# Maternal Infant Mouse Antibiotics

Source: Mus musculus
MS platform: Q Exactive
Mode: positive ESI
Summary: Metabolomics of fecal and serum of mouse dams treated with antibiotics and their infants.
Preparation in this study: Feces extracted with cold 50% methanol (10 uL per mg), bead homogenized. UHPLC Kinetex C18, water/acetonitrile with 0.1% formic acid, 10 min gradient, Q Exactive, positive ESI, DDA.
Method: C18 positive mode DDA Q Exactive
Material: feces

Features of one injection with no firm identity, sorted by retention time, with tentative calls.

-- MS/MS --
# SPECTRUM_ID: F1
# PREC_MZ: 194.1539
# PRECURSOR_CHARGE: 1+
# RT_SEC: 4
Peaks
58.0657 | 4.8 "C3H8N+ (C9H12O lost)"
59.0609 | 7.4
60.0449 | 11.3 "C2H6NO+ (C10H14 lost)"
70.0656 | 2.9
71.0607 | 5.4
85.0763 | 6.7
89.0599 | 7.9
93.0700 | 12.8 "C7H9+ (C5H11NO lost)"
95.0605 | 5.1
97.0761 | 2.8
107.0857 | 10.6 "C8H11+ (C4H9NO lost)"
109.0762 | 4.0
110.0714 | 5.3
111.0919 | 11.1
112.0871 | 15.4
113.0823 | 15.6
121.0634 | 2.8
135.0444 | 3.7
135.1170 | 100.0 "C10H15+ (C2H5NO lost)"
136.0872 | 16.1
136.1204 | 10.0
137.0824 | 11.3
138.1028 | 3.1
149.0825 | 4.6
150.1027 | 3.0
151.0980 | 3.3
152.1188 | 2.6
152.1439 | 3.3
153.1138 | 6.7
154.1090 | 19.8
155.0930 | 8.1
161.0824 | 5.7
177.1137 | 8.4
178.1090 | 17.2
179.0931 | 7.5
194.1542 | 30.1 "C12H20NO+ precursor"
Result: C12H20NO+; most likely C12H19NO as [M+H]+. No structure assigned. Estimated probability 0.89.

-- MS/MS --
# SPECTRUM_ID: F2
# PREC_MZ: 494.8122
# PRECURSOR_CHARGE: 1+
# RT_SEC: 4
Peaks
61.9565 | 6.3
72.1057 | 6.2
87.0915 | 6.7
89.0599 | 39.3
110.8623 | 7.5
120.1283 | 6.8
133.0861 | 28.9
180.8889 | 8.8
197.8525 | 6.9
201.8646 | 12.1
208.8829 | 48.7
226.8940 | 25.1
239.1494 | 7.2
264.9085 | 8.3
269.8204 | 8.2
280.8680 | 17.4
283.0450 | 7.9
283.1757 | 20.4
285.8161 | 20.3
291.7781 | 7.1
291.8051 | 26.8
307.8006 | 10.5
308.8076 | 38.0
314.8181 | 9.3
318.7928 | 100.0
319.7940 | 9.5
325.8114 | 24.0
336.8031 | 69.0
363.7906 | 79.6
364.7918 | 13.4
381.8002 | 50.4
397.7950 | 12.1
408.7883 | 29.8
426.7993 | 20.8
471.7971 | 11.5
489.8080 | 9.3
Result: Likely inorganic or metal-containing ion. Estimated probability 0.80.

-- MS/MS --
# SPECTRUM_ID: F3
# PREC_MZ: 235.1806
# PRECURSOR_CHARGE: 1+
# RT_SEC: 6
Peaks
59.0609 | 28.0 "C2H7N2+ (C12H16O lost)"
60.0449 | 11.7 "C2H6NO+ (C12H17N lost)"
70.0654 | 3.4 "C4H8N+ (C10H15NO lost)"
73.0287 | 52.5
74.0321 | 6.5
81.0449 | 4.0 "C4H5N2+ (C10H18O lost)"
83.0606 | 3.3
87.0442 | 3.3
91.0544 | 5.0 "C7H7+ (C7H16N2O lost)"
93.0700 | 60.6 "C7H9+ (C7H14N2O lost)"
94.0733 | 3.5
98.9190 | 4.7
101.0711 | 68.2 "C4H9N2O+ (C10H14 lost)"
107.0859 | 6.8 "C8H11+ (C6H12N2O lost)"
109.0758 | 3.3
110.0601 | 3.3 "C6H8NO+ (C8H15N lost)"
110.0716 | 4.5
111.0918 | 6.1 "C6H11N2+ (C8H12O lost)"
112.0869 | 4.4
122.0715 | 5.6
124.0869 | 7.2
135.0668 | 4.3
135.1168 | 5.9 "C10H15+ (C4H8N2O lost)"
136.0871 | 3.4
149.0823 | 7.8
151.0979 | 5.4
159.1170 | 5.0 "C12H15+ (C2H8N2O lost)"
176.1435 | 81.5 "C12H18N+ (C2H5NO lost)"
177.1136 | 8.1
177.1470 | 8.3
179.1067 | 4.0
188.0919 | 14.5
189.0958 | 5.9
190.1087 | 8.4
218.1405 | 3.2
235.1808 | 100.0 "C14H23N2O+ precursor"
Result: Ion formula probably C14H23N2O+. Estimated probability 0.53.

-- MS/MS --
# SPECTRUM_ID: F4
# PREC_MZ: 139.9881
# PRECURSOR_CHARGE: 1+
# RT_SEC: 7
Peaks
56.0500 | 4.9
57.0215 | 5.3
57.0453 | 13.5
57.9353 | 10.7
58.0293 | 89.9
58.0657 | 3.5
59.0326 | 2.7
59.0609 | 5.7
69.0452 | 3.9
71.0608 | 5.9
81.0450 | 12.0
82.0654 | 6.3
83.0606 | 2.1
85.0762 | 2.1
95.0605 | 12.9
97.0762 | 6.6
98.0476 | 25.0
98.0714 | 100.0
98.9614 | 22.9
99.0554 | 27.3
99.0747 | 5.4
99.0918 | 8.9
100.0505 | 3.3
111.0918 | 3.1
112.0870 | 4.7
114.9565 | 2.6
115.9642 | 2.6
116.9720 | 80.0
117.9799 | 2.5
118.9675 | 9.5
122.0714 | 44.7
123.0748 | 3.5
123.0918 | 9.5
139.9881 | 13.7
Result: No annotation.

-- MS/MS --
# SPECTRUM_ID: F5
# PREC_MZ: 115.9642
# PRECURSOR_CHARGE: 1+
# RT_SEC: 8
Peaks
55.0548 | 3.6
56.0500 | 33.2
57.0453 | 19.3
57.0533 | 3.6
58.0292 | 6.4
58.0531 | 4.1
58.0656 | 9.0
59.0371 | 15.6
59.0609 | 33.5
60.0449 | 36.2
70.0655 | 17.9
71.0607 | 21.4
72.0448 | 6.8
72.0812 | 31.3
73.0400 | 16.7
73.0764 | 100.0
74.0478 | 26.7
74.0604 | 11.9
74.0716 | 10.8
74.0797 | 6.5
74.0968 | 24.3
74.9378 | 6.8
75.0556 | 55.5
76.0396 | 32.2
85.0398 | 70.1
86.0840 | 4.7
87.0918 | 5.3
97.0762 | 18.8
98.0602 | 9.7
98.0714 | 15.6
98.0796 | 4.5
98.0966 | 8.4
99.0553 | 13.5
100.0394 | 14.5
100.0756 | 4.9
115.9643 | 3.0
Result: Not annotated.

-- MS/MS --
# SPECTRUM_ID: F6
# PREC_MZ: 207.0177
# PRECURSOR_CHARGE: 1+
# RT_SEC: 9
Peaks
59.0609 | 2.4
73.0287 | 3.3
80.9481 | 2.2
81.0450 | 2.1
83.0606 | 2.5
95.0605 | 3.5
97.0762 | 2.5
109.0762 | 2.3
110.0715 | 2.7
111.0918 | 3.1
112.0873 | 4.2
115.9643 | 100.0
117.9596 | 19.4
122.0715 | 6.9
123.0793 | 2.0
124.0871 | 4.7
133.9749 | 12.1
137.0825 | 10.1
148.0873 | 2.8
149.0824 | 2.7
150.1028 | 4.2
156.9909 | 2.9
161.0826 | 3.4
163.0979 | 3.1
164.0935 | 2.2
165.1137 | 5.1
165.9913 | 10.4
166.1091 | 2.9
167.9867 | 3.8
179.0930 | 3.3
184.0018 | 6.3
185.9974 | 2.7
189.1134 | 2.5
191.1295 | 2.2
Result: Unknown.

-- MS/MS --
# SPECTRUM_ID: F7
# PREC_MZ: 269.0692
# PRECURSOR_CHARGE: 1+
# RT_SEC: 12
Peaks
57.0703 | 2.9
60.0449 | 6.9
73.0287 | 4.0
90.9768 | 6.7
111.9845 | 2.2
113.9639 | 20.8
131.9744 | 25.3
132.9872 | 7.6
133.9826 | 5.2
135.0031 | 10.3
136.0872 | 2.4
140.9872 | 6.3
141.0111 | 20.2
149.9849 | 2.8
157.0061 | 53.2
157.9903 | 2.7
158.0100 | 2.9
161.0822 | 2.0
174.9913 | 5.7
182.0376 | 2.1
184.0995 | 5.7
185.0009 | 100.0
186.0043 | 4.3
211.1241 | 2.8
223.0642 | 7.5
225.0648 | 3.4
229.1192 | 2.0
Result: Reads as calcium adduct ion (CaC9H18O5Na+). Estimated probability 0.63.

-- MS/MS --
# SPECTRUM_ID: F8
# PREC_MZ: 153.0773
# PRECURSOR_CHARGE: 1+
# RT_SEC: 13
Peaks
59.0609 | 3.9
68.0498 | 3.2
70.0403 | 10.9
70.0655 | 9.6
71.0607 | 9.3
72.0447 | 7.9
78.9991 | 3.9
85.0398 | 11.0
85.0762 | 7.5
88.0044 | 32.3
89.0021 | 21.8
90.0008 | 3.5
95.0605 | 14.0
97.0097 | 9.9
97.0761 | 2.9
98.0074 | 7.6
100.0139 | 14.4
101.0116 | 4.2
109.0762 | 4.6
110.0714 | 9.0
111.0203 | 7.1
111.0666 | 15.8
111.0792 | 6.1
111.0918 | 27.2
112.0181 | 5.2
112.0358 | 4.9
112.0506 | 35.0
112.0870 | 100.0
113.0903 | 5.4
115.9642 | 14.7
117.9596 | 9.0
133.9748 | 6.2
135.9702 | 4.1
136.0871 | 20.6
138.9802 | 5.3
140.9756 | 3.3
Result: Ion formula probably C6H9N4O+. The call may need more than this one scan. Much of the strong signal is not assigned to this ion.

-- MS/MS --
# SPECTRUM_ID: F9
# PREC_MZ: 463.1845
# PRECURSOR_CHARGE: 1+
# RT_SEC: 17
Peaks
59.0497 | 0.9 "C3H7O+"
60.0813 | 0.8 "C3H10N+"
69.0703 | 0.8 "C5H9+"
70.0655 | 2.0 "C4H8N+"
72.0811 | 1.0 "C4H10N+"
81.0701 | 1.3 "C6H9+"
85.0286 | 2.7 "C4H5O2+"
86.0966 | 1.4 "C5H12N+"
87.0443 | 0.9 "C4H7O2+"
87.0919 | 13.3 "C4H11N2+"
88.0871 | 0.8
91.0542 | 0.7 "C7H7+ benzyl/tropylium"
93.0700 | 1.2 "C7H9+"
95.0855 | 1.0 "C7H11+"
98.0602 | 0.9 "C5H8NO+"
105.0701 | 0.8 "C8H9+"
107.0857 | 0.9 "C8H11+"
109.0650 | 0.9 "C7H9O+"
109.1015 | 1.1 "C8H13+"
116.0708 | 6.7 "C5H10NO2+"
119.0857 | 1.2 "C9H11+"
120.0810 | 6.9 "C8H10N+"
121.0650 | 0.9 "C8H9O+"
121.0842 | 0.9
121.1012 | 0.8 "C9H13+"
130.0501 | 0.9 "C5H8NO3+"
135.1168 | 0.7 "C10H15+"
145.1016 | 1.3 "C11H13+"
165.0912 | 1.1 "C10H13O2+"
175.1121 | 0.7 "C12H15O+"
184.0135 | 0.8
263.1394 | 0.8 "C14H19N2O3+ (piece *NCCCCNC(=O)C=Cc1ccc(O)c(OC)c1)"
267.1750 | 0.8 "C19H23O+ (C5H5N2NaO5 lost)"
287.1370 | 1.4 "C14H20N2NaO3+ (C10H8O3 lost)"
448.1612 | 1.2
463.1845 | 100.0 "C24H28N2NaO6+ precursor"
Result: Likely Diferuloyl putrescine, COc1cc(C=CC(=O)NCCCCNC(=O)C=Cc2ccc(O)c(OC)c2)ccc1O (C24H28N2O6, [M+Na]+). Class: Cinnamic acids and derivatives. Another ion of the same compound would help confirm this. Estimated probability 0.89.

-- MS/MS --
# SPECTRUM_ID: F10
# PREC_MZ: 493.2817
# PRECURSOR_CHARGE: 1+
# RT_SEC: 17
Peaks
60.0813 | 10.9 "C3H10N+"
70.0655 | 8.6 "C4H8N+"
81.0701 | 8.6 "C6H9+"
84.0810 | 20.6 "C5H10N+"
85.0286 | 59.0 "C4H5O2+"
85.0762 | 9.0 "C4H9N2+"
95.0857 | 8.3 "C7H11+"
98.0966 | 46.5 "C6H12N+"
100.0758 | 32.0 "C5H10NO+"
104.1073 | 8.3 "C5H14NO+"
109.1014 | 8.7 "C8H13+"
112.1123 | 29.5 "C7H14N+"
113.0711 | 11.2 "C5H9N2O+"
116.0708 | 23.8 "C5H10NO2+"
118.0864 | 14.9 "C5H12NO2+"
119.0494 | 36.9 "C8H7O+"
120.0571 | 30.0 "C8H8O+•"
120.0810 | 11.0 "C8H10N+"
123.0443 | 24.5 "C7H7O2+"
127.0393 | 8.4 "C6H7O3+"
129.1389 | 16.9 "C7H17N2+"
145.0497 | 8.0 "C6H9O4+"
155.1181 | 85.4 "C8H15N2O+"
156.1215 | 8.9
212.1759 | 12.6 "C11H22N3O+"
214.1916 | 17.2 "C11H24N3O+"
229.2027 | 30.2 "C11H25N4O+"
251.0706 | 52.4 "C16H11O3+"
252.0740 | 8.5
265.0863 | 100.0 "C17H13O3+"
266.0897 | 17.1
322.1442 | 11.3 "C20H20NO3+ (C8H17N3O lost)"
333.2428 | 12.4 "C21H33O3+ (C7H4N4O lost)"
376.2602 | 21.0
377.2635 | 11.3
493.2815 | 61.9 "C28H37N4O4+ precursor"
Result: Ion formula probably C28H37N4O4+. Class: 2-arylbenzofuran flavonoids. Estimated probability 0.67.
Chance of each structure for C28H36N4O4 [M+H]+: 43% O=C1C2c3cc(ccc3OC2c2ccc(O)cc2)C2CC(O)=NCCCN1CCCCNCCCN2 | 57% other

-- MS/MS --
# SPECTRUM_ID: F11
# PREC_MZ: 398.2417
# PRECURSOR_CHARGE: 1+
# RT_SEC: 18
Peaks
55.0548 | 0.7 "C4H7+"
57.0704 | 1.3 "C4H9+"
59.0497 | 1.0 "C3H7O+"
60.0813 | 1.9 "C3H10N+"
67.0546 | 0.9 "C5H7+"
69.0703 | 0.6 "C5H9+"
70.0655 | 1.1 "C4H8N+"
71.0859 | 0.6 "C5H11+"
81.0701 | 1.6 "C6H9+"
83.0858 | 0.7 "C6H11+"
85.0286 | 5.8 "C4H5O2+"
86.0319 | 0.6
87.0555 | 3.2 "C3H7N2O+"
88.0394 | 0.6 "C3H6NO2+"
93.0700 | 1.1 "C7H9+"
95.0856 | 1.7 "C7H11+"
105.0700 | 0.5 "C8H9+"
107.0857 | 0.8 "C8H11+"
109.1013 | 1.1 "C8H13+"
119.0858 | 1.6 "C9H11+"
121.1014 | 1.1 "C9H13+"
123.1169 | 0.6 "C9H15+"
131.0704 | 0.7 "C6H11O3+"
133.0609 | 12.8 "C4H9N2O3+"
133.1014 | 1.2 "C10H13+"
135.1169 | 0.9 "C10H15+"
161.1329 | 0.6 "C12H17+"
185.1326 | 0.5 "C14H17+"
199.0727 | 0.6 "C11H12NaO2+ (C10H21N3O lost)"
203.1433 | 0.6 "C14H19O+ (C7H14N3NaO2 lost)"
211.2057 | 0.5 "C14H27O+ (C7H6N3NaO2 lost)"
213.1235 | 0.9 "C10H17N2O3+ (C11H16NNa lost)"
221.1539 | 1.0 "C14H21O2+ (C7H12N3NaO lost)"
240.2323 | 0.6 "C15H30NO+ (C6H3N2NaO2 lost)"
268.2272 | 0.6 "C16H30NO2+ (C5H3N2NaO lost)"
398.2419 | 100.0 "C21H33N3NaO3+ precursor"
Result: [M+Na]+ of C21H33N3O3; best candidate, uncertain: CC(C)(C)C(=O)Nc1cc(NC(=O)C(C)(C)C)cc(NC(=O)C(C)(C)C)c1. Another ion of the same compound would help confirm this. Estimated probability 0.55.

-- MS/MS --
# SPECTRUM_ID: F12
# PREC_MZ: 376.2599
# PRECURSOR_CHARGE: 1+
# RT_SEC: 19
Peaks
57.0704 | 11.2 "C4H9+"
67.0547 | 0.7 "C5H7+"
69.0702 | 0.6 "C5H9+"
70.0654 | 0.8 "C4H8N+"
72.0811 | 0.9 "C4H10N+"
81.0702 | 1.6 "C6H9+"
85.0286 | 1.1 "C4H5O2+"
86.0966 | 0.8 "C5H12N+"
93.0700 | 1.3 "C7H9+"
95.0492 | 0.6 "C6H7O+"
95.0857 | 1.3 "C7H11+"
107.0856 | 0.9 "C8H11+"
109.0648 | 0.7 "C7H9O+"
109.1013 | 1.5 "C8H13+"
121.1013 | 1.4 "C9H13+"
123.1169 | 0.8 "C9H15+"
126.0551 | 1.2 "C6H8NO2+"
133.1013 | 1.0 "C10H13+"
135.1168 | 1.0 "C10H15+"
147.1170 | 0.6 "C11H15+"
149.0602 | 0.7 "C9H9O2+"
155.1068 | 0.7 "C9H15O2+"
209.1286 | 6.8 "C11H17N2O2+ (C10H17NO lost)"
210.1125 | 0.9 "C11H16NO3+ (C10H18N2 lost)"
218.1288 | 1.7 "C12H16N3O+ (C9H18O2 lost)"
219.1130 | 0.9 "C12H15N2O2+ (C9H19NO lost)"
275.1757 | 3.2 "C16H23N2O2+ (C5H11NO lost)"
292.2023 | 4.6 "C16H26N3O2+ (C5H8O lost)"
293.1862 | 7.9 "C16H25N2O3+ (C5H9N lost)"
294.1896 | 1.2
302.1866 | 13.2 "C17H24N3O2+ (C4H10O lost)"
303.1902 | 3.0
342.2434 | 0.6
358.2488 | 1.3 "C21H32N3O2+ (H2O lost)"
359.2701 | 0.7
376.2600 | 100.0 "C21H34N3O3+ precursor"
Result: Ion formula probably C21H34N3O3+. Estimated probability 0.85.

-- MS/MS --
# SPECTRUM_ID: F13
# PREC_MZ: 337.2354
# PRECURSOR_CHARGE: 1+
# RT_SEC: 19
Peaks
55.0547 | 4.1 "C4H7+"
60.0813 | 10.4
62.0605 | 8.9
67.0546 | 6.6 "C5H7+"
69.0701 | 5.0 "C5H9+"
71.0859 | 5.2 "C5H11+"
79.0545 | 7.6 "C6H7+"
81.0701 | 11.0 "C6H9+"
83.0856 | 3.7
85.0286 | 100.0 "C4H5O2+"
89.0597 | 3.7
93.0701 | 16.4 "C7H9+"
95.0491 | 4.4 "C6H7O+"
95.0857 | 8.7 "C7H11+"
105.0699 | 5.0 "C8H9+"
107.0857 | 11.0 "C8H11+"
109.1016 | 5.2 "C8H13+"
119.0854 | 4.6 "C9H11+"
121.1014 | 6.2 "C9H13+"
123.1168 | 4.3 "C9H15+"
133.1015 | 5.9 "C10H13+"
135.1171 | 12.7 "C10H15+"
144.1019 | 4.3
145.0287 | 9.0
147.1171 | 5.0 "C11H15+ (C7H19NaO4 lost)"
149.1327 | 8.2 "C11H17+ (C7H17NaO4 lost)"
159.1166 | 3.9
161.1324 | 3.7
177.0548 | 45.9
177.1275 | 5.3 "C12H17O+ (C6H17NaO3 lost)"
207.0657 | 10.3
279.1595 | 11.4
293.2118 | 11.2
320.2596 | 7.0
321.2423 | 5.9
337.2356 | 34.9 "C18H34NaO4+ precursor"
Result: Ion formula probably C18H34NaO4+. The call may need more than this one scan. Estimated probability 0.53.

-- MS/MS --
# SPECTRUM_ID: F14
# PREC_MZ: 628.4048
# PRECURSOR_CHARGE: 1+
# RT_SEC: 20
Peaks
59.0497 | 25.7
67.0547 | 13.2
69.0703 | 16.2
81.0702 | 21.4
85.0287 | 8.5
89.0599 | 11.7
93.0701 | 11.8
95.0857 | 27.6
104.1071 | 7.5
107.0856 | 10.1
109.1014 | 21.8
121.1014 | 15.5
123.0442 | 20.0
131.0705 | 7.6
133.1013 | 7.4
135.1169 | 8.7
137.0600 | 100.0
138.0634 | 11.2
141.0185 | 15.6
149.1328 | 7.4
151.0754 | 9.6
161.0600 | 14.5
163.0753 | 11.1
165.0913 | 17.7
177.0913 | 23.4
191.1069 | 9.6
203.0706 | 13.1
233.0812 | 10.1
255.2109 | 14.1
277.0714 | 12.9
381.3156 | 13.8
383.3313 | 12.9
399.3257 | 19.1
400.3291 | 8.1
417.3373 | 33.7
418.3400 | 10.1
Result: Fragments with one fitting formula: 165.0913 C10H13O2+, 149.1328 C11H17+, 141.0185 C6H5O4+, 137.0600 C8H9O2+, 135.1169 C10H15+, 133.1013 C10H13+, 131.0705 C6H11O3+, 123.0442 C7H7O2+, 121.1014 C9H13+, 109.1014 C8H13+, 107.0856 C8H11+, 104.1071 C5H14NO+, 95.0857 C7H11+, 93.0701 C7H9+, 89.0599 C4H9O2+, 85.0287 C4H5O2+, 81.0702 C6H9+, 69.0703 C5H9+, 67.0547 C5H7+, 59.0497 C3H7O+. Candidate ion formulas, none certain: C33H58NO10+ (96% of fragment height).

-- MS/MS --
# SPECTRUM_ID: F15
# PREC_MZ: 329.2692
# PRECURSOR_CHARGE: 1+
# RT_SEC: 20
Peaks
55.0548 | 4.0 "C4H7+"
60.0813 | 11.5
67.0546 | 19.7 "C5H7+"
69.0703 | 10.9 "C5H9+"
71.0495 | 3.9
79.0545 | 3.9
81.0702 | 32.5 "C6H9+"
83.0858 | 8.5 "C6H11+"
85.0286 | 100.0 "C4H5O2+"
85.0650 | 3.8
86.0320 | 4.9
93.0700 | 5.7 "C7H9+"
95.0857 | 32.2 "C7H11+"
97.1013 | 5.3 "C7H13+"
99.0442 | 8.8 "C5H7O2+"
105.0701 | 3.3
107.0857 | 6.4 "C8H11+"
109.1014 | 24.5 "C8H13+"
119.0857 | 3.8
121.1013 | 10.7 "C9H13+"
123.1170 | 11.1 "C9H15+"
131.0857 | 3.5
133.1014 | 4.5 "C10H13+ (C9H24O4 lost)"
135.1170 | 6.6 "C10H15+ (C9H22O4 lost)"
137.1327 | 4.2 "C10H17+ (C9H20O4 lost)"
147.1171 | 6.5 "C11H15+ (C8H22O4 lost)"
149.1327 | 4.5 "C11H17+ (C8H20O4 lost)"
155.1068 | 3.1
161.1328 | 6.8 "C12H17+ (C7H20O4 lost)"
243.2112 | 4.7 "C18H27+ (CH10O4 lost)"
255.1132 | 3.9
261.2216 | 8.0 "C18H29O+ (CH8O3 lost)"
269.1753 | 3.2
271.1908 | 3.5
279.2323 | 13.8 "C18H31O2+ (CH6O2 lost)"
280.2357 | 3.4
Result: C19H37O4+; most likely C19H36O4 as [M+H]+. No structure assigned. Estimated probability 0.71.

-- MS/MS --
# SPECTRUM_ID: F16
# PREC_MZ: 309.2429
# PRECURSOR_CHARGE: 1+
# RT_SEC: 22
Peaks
55.0548 | 12.9 "C4H7+"
67.0547 | 34.7 "C5H7+"
69.0703 | 26.1 "C5H9+"
71.0859 | 31.4 "C5H11+"
79.0545 | 30.4 "C6H7+"
81.0338 | 14.9 "C5H5O+"
81.0701 | 53.5 "C6H9+"
83.0494 | 10.7 "C5H7O+"
83.0858 | 14.9 "C6H11+"
85.0286 | 67.1 "C4H5O2+"
91.0543 | 18.3 "C7H7+"
93.0700 | 47.9 "C7H9+"
95.0493 | 27.3 "C6H7O+"
95.0856 | 34.4 "C7H11+"
97.1013 | 16.1 "C7H13+"
99.0806 | 23.7 "C6H11O+"
105.0701 | 20.7 "C8H9+"
107.0856 | 38.9 "C8H11+"
109.1014 | 26.5 "C8H13+"
119.0857 | 14.1 "C9H11+ (C10H22O3 lost)"
121.1013 | 37.3 "C9H13+ (C10H20O3 lost)"
123.1169 | 9.0 "C9H15+ (C10H18O3 lost)"
125.0963 | 23.5 "C8H13O+ (C11H20O2 lost)"
131.0856 | 9.1 "C10H11+ (C9H22O3 lost)"
133.1014 | 25.4 "C10H13+ (C9H20O3 lost)"
135.1170 | 32.2 "C10H15+ (C9H18O3 lost)"
147.1170 | 22.2 "C11H15+ (C8H18O3 lost)"
149.1327 | 15.9 "C11H17+ (C8H16O3 lost)"
151.1120 | 48.9 "C10H15O+ (C9H18O2 lost)"
161.1327 | 21.9 "C12H17+ (C7H16O3 lost)"
167.1069 | 17.9 "C10H15O2+ (C9H18O lost)"
179.1432 | 57.7 "C12H19O+ (C7H14O2 lost)"
241.1954 | 9.3 "C18H25+ (CH8O3 lost)"
251.0916 | 9.8
277.2166 | 100.0 "C18H29O2+ (CH4O lost)"
278.2200 | 19.5
Result: Probably FA 18:3;O methyl ester, C19H32O3, as [M+H]+. Estimated probability 0.74.
